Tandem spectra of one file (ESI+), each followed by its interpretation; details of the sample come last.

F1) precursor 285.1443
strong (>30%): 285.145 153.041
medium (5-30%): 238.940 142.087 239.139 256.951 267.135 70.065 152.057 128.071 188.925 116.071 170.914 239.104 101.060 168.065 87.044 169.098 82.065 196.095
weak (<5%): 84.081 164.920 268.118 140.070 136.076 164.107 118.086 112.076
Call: Best ion formula, uncertain: C13H21N2O5+. A better scan would help confirm this. Confidence 0.77. Eluted at 26 s.
Peak formulas, by exact mass: 70.065 C4H8N+; 82.065 C5H8N+; 84.081 C5H10N+; 87.044 C4H7O2+; 101.060 C5H9O2+; 112.076 C6H10NO+; 116.071 C5H10NO2+; 118.086 C5H12NO2+; 128.071 C6H10NO2+; 136.076 C8H10NO+; 140.070 C7H10NO2+; 142.087 C7H12NO2+; 164.107 C10H14NO+; 168.065 C8H10NO3+; 169.098 C8H13N2O2+; 239.139 C12H19N2O3+ (CH2O2 lost); 267.135 C13H19N2O4+ (H2O lost); 268.118 C13H18NO5+ (NH3 lost); 285.145 C13H21N2O5+ (precursor)

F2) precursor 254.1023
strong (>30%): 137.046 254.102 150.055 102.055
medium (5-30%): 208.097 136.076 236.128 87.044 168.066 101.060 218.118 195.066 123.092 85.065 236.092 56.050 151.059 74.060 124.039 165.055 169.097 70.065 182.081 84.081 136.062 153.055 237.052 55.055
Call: Best ion formula, uncertain: C12H16NO5+. Confidence 0.71. Eluted at 26 s.
Peak formulas, by exact mass: 55.055 C4H7+; 56.050 C3H6N+; 70.065 C4H8N+; 74.060 C3H8NO+; 84.081 C5H10N+; 85.065 C5H9O+; 87.044 C4H7O2+; 101.060 C5H9O2+; 102.055 C4H8NO2+; 124.039 C6H6NO2+; 136.076 C8H10NO+; 150.055 C8H8NO2+; 153.055 C8H9O3+; 165.055 C9H9O3+ (C3H7NO2 lost); 168.066 C8H10NO3+ (C4H6O2 lost); 182.081 C9H12NO3+ (C3H4O2 lost); 195.066 C10H11O4+ (C2H5NO lost); 208.097 C11H14NO3+ (CH2O2 lost); 236.092 C12H14NO4+ (H2O lost); 254.102 C12H16NO5+ (precursor)

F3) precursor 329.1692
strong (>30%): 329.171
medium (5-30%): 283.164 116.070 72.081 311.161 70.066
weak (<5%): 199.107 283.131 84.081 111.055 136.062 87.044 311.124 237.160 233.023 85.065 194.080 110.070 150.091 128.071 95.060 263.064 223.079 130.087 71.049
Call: Mass differences fit CH2O2 to 283.164. By mass alone: 150.091 C9H12NO+, 136.062 C5H6N5+, 130.087 C6H12NO2+, 116.070 C5H10NO2+, 111.055 C5H7N2O+, 95.060 C5H7N2+, 87.044 C4H7O2+, 85.065 C5H9O+, 84.081 C5H10N+, 72.081 C4H10N+, 71.049 C4H7O+, 70.066 C4H8N+. Eluted at 26 s.

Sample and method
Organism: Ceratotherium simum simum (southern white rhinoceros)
MS platform: Q Exactive
Preparation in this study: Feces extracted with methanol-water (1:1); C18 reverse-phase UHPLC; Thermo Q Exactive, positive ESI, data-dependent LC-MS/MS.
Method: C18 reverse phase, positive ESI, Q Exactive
Extract: methanol-water (1:1)
Health: healthy
Setting: zoo
Latitude and longitude as deposited: 32.88 N, 117.23 W
Sex: female
Material: feces
Title: SD Zoo - Rhino fecal samples 2019
Repository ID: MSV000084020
